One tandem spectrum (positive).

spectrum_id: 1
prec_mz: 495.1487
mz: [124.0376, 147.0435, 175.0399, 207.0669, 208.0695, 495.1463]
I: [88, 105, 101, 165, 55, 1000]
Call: C21H28NaO12+; most likely C21H28O12 as [M+Na]+. No structure assigned. Another ion of the same compound would help confirm this. Eluted at 2.9 min.

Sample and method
Species: Solanum tuberosum
Acquired on: maXis
Preparation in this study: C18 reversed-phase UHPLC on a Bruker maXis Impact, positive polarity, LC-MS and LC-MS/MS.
Sample metadata: method: C18 RP-UHPLC, positive mode, maXis Impact
Dataset: Food potato 2018
Repository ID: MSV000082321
